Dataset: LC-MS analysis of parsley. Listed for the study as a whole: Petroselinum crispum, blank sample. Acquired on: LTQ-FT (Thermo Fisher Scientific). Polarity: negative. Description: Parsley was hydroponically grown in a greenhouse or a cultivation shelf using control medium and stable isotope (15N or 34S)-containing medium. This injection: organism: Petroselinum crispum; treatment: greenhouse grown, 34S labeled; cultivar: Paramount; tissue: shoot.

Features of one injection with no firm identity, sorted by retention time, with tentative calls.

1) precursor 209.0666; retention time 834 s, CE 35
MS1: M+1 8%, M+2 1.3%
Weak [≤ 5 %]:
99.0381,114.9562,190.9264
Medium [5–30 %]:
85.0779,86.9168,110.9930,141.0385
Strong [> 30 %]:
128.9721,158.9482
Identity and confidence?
The ion is C7H13O7-. This scan alone may not settle the call. Much of the strong signal is not assigned to this ion.

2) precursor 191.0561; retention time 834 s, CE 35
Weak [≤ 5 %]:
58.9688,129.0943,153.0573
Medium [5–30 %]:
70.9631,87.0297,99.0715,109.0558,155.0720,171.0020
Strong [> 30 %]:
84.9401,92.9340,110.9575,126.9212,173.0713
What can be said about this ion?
Tentative composition C7H11O6-. This scan alone may not settle the call. Much of the strong signal is not assigned to this ion. The spectrum may be mixed.

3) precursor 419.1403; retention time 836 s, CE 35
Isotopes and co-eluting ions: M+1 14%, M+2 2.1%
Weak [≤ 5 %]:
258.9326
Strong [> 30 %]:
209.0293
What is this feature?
The ion is C14H27O14-. Another ion of the same compound would help confirm this.

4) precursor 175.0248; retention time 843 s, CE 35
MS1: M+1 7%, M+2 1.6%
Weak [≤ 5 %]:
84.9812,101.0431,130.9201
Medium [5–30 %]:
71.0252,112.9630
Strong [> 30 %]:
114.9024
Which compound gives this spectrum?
Tentative composition C6H7O6-. Much of the strong signal is not assigned to this ion.

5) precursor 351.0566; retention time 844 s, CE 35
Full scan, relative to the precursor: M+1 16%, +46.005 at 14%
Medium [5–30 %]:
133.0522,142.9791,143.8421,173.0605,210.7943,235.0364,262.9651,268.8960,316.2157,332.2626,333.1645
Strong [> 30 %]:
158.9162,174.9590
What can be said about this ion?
Reads as inorganic or metal-containing ion.

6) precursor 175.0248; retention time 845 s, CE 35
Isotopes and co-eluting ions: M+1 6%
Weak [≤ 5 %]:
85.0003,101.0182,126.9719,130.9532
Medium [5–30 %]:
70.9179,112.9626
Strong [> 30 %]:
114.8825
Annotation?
Tentative composition C6H7O6-. This scan alone may not settle the call. Much of the strong signal is not assigned to this ion.

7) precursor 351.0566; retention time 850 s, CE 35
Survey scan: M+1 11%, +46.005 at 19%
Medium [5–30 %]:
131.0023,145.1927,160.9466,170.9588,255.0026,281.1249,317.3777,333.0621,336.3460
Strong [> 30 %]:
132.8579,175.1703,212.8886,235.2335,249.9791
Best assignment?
Tentative composition C12H15O12-. Another ion of the same compound would help confirm this. Much of the strong signal is not assigned to this ion.

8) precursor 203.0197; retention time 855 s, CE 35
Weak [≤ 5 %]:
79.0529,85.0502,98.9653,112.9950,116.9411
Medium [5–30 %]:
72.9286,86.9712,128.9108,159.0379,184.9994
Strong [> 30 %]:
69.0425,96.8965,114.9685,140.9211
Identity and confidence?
Reads as inorganic or metal-containing ion.

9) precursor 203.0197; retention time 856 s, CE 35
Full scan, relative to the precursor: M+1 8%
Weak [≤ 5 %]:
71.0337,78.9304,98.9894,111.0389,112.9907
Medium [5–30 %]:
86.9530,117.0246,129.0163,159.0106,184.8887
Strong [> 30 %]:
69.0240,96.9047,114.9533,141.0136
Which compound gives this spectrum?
The ion is C7H7O7-. This scan alone may not settle the call. Much of the strong signal is not assigned to this ion.

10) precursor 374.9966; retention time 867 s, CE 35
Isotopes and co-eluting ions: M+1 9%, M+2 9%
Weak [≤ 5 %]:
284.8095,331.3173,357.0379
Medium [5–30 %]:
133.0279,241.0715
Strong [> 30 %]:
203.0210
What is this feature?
Reads as inorganic or metal-containing ion. This scan alone may not settle the call.

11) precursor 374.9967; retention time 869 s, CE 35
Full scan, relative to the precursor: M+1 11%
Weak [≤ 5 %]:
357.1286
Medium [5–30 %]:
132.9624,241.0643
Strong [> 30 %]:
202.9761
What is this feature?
Reads as inorganic or metal-containing ion.

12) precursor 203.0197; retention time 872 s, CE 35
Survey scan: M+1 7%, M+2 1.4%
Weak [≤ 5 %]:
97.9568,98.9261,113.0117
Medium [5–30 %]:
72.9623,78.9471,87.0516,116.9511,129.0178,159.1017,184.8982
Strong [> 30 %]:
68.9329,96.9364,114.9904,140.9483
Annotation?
Reads as inorganic or metal-containing ion.

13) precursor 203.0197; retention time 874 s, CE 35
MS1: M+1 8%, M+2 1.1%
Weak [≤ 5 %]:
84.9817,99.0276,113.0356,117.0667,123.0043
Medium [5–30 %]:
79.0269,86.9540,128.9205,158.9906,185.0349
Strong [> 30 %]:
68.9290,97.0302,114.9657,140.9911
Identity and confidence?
Tentative composition C7H7O7-. Much of the strong signal is not assigned to this ion.

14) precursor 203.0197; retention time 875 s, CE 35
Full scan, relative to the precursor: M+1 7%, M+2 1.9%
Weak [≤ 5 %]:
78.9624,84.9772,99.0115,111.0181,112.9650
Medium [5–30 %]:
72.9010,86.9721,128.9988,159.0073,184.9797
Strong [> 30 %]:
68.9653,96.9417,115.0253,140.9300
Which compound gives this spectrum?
Reads as inorganic or metal-containing ion.

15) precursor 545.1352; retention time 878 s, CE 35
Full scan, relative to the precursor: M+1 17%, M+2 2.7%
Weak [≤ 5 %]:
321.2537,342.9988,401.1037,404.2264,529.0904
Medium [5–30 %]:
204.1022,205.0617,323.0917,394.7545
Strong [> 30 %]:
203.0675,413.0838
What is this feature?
Ranked ion formulas (unconfirmed): C32H21N2O7- (score 0.10, explains 69%).
